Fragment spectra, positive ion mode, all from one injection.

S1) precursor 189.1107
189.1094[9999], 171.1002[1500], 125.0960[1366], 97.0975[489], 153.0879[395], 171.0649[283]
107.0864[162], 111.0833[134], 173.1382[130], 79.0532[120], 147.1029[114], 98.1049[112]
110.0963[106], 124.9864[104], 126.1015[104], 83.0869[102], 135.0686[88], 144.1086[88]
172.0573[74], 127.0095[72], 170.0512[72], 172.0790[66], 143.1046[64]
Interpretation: Precursor loses H2O to 171.1002, CH2O2 + H2O to 125.0960. RT = 184 s

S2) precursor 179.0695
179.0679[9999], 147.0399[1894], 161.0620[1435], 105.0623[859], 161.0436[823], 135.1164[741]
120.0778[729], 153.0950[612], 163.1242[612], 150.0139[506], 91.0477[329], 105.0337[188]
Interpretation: Composition C10H11O3+; not identified further. This scan alone may not settle the call. RT = 181 s

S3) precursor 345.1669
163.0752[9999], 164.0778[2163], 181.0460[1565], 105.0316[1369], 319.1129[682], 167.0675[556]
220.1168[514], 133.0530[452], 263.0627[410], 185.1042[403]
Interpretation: Ion C20H25O5+, likely [M+H]+ of C20H24O5; structure open. This scan alone may not settle the call. (p = 0.84). RT = 180 s.
Peak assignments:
105.0316 C7H5O+
163.0752 C10H11O2+

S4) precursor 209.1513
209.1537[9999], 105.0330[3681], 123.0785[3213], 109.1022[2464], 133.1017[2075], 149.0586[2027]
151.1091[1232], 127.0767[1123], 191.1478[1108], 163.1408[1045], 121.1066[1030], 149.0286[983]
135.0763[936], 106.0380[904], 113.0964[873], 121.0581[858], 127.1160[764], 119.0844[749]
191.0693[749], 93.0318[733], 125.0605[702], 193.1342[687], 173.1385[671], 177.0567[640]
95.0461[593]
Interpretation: Composition C13H21O2+; not identified further. This scan alone may not settle the call. (p = 0.96). RT = 178 s.
Chance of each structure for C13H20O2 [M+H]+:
CC(=O)C=CC12OC1(C)CCCC2(C)C 0.42
CC(=O)CC1OC2CC=C(C)C1C2(C)C 0.06
6-methyl-5-(4-methylfuran-2-yl)heptan-2-one, CC(=O)CCC(c1cc(C)co1)C(C)C 0.04
none of these 0.48
Peak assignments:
93.0318 C6H5O+
105.0330 C7H5O+
109.1022 C8H13+
113.0964 C7H13O+
119.0844 C9H11+
123.0785 C8H11O+
125.0605 C7H9O2+
127.0767 C7H11O2+
133.1017 C10H13+
209.1537 C13H21O2+ (precursor)

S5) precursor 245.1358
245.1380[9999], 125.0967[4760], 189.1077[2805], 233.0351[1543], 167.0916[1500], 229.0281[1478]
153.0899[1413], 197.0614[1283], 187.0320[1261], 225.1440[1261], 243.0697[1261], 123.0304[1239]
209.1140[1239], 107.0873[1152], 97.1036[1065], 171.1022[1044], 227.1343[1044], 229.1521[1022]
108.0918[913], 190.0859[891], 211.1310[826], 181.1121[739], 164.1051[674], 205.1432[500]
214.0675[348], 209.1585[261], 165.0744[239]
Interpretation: Composition C12H21O5+; not identified further. This scan alone may not settle the call. RT = 173 s

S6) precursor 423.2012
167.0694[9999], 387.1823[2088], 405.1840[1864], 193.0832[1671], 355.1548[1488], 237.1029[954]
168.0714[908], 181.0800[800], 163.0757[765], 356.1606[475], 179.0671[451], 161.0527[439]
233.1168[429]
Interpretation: Tentatively 5,5'-Dimethoxysecoisolariciresinol, COc1cc(CC(CO)C(CO)Cc2cc(OC)c(O)c(OC)c2)cc(OC)c1O (C22H30O8, [M+H]+). (p = 0.55). RT = 180 s.
Chance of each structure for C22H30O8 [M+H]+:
5,5'-Dimethoxysecoisolariciresinol, COc1cc(CC(CO)C(CO)Cc2cc(OC)c(O)c(OC)c2)cc(OC)c1O 0.55
none of these 0.45
Peak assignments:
163.0757 C10H11O2+
167.0694 C9H11O3+
233.1168 C14H17O3+
355.1548 C21H23O5+
387.1823 C22H27O6+

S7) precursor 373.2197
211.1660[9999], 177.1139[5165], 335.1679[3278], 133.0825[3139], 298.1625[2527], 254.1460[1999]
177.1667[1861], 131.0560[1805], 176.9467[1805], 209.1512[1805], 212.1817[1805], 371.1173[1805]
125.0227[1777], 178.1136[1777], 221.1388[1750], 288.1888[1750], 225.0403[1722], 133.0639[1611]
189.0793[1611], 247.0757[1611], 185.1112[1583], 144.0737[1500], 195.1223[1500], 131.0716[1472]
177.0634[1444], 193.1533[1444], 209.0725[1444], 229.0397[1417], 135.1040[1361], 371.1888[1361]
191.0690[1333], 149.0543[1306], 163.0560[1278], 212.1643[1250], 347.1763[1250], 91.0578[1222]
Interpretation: Composition C19H33O7+; not identified further. This scan alone may not settle the call. Much of the strong signal is not assigned to this ion. RT = 188 s

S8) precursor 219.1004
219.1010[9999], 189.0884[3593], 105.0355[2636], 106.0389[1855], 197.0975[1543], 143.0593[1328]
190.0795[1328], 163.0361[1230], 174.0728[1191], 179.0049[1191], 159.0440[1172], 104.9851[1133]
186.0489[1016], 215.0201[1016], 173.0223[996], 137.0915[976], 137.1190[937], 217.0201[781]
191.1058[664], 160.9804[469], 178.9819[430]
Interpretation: Tentative composition C13H15O3+. This scan alone may not settle the call. RT = 172 s

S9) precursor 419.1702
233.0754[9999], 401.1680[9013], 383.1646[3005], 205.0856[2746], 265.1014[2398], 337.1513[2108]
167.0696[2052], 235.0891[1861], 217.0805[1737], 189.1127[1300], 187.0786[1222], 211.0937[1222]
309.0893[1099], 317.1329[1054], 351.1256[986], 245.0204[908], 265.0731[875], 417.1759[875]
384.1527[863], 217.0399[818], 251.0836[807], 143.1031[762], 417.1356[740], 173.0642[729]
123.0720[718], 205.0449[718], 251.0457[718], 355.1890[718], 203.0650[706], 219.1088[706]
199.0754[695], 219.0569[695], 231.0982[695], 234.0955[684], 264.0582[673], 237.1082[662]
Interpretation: Composition C22H27O8+; not identified further. This scan alone may not settle the call. Much of the strong signal is not assigned to this ion. RT = 185 s

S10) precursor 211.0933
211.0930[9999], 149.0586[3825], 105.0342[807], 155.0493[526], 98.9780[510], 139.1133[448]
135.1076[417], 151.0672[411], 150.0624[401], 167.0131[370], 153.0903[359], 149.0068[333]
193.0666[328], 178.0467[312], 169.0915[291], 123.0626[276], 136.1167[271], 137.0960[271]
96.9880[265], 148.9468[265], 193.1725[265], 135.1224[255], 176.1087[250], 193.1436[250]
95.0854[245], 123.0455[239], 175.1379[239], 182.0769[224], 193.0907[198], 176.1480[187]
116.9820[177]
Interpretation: Tentative composition C9H16NaO4+. RT = 187 s

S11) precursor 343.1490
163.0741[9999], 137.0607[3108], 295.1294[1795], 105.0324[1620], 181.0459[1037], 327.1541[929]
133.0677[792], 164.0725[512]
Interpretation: Tentatively Di(propylene glycol) dibenzoate, CC(COCC(C)OC(=O)c1ccccc1)OC(=O)c1ccccc1 (C20H22O5, [M+H]+). This scan alone may not settle the call. (p = 0.53). RT = 178 s.
Chance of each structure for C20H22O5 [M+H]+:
Di(propylene glycol) dibenzoate, CC(COCC(C)OC(=O)c1ccccc1)OC(=O)c1ccccc1 0.53
2-(2-benzoyloxypropoxy)propyl benzoate, CC(COC(=O)c1ccccc1)OCC(C)OC(=O)c1ccccc1 0.07
3-(3-benzoyloxypropoxy)propyl benzoate, O=C(OCCCOCCCOC(=O)c1ccccc1)c1ccccc1 0.05
none of these 0.35
Peak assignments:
105.0324 C7H5O+
137.0607 C8H9O2+
163.0741 C10H11O2+
295.1294 C19H19O3+

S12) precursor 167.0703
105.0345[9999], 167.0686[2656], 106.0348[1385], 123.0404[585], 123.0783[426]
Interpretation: Tentatively 2-Hydroxyethyl benzoate, O=C(OCCO)c1ccccc1 (C9H10O3, [M+H]+). This scan alone may not settle the call. (p = 0.58). RT = 178 s.
Chance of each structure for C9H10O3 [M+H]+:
2-Hydroxyethyl benzoate, O=C(OCCO)c1ccccc1 0.58
2-phenyl-1,3-dioxolan-2-ol, OC1(c2ccccc2)OCCO1 0.03
none of these 0.39
Peak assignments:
105.0345 C7H5O+
167.0686 C9H11O3+ (precursor)

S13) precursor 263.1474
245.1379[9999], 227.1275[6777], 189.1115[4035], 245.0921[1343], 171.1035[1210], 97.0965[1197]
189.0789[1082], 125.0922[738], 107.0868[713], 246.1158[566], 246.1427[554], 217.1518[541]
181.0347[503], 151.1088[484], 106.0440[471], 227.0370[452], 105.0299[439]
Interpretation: Ion C12H23O6+, likely [M+H]+ of C12H22O6; structure open. This scan alone may not settle the call. (p = 0.71). RT = 179 s.
Peak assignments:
107.0868 C8H11+
171.1035 C9H15O3+
189.1115 C9H17O4+
227.1275 C12H19O4+
245.1379 C12H21O5+

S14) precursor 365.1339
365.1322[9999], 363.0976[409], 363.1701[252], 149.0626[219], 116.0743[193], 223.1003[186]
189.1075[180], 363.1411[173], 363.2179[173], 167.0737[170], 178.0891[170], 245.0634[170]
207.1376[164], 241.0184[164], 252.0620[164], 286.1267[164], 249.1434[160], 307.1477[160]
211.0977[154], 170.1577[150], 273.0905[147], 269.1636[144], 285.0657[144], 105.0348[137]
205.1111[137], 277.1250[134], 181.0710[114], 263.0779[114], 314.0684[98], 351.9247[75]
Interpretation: Composition C20H22NaO5+; not identified further. This ion alone may not settle the call. RT = 185 s

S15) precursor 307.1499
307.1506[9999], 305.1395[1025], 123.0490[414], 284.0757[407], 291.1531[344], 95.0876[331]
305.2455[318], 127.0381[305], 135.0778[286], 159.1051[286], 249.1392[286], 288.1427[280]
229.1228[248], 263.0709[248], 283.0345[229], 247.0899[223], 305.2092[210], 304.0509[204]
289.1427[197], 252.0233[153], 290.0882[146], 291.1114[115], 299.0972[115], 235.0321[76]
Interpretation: Tentative composition C15H24NaO5+. This ion alone may not settle the call. RT = 188 s

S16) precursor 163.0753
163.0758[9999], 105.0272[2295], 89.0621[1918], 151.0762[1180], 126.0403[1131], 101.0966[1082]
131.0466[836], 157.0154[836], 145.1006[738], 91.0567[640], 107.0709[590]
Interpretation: Tentative composition C10H11O2+. This scan alone may not settle the call. RT = 173 s

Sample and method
Source given for the study: environmental samples
Mass spectrometer: maXis
Sample metadata: method: reverse phase C18, positive ESI, maXis II; setting: temperate forest facility; treatment: cadaver decomposition; material: soil swab near human cadaver
Study: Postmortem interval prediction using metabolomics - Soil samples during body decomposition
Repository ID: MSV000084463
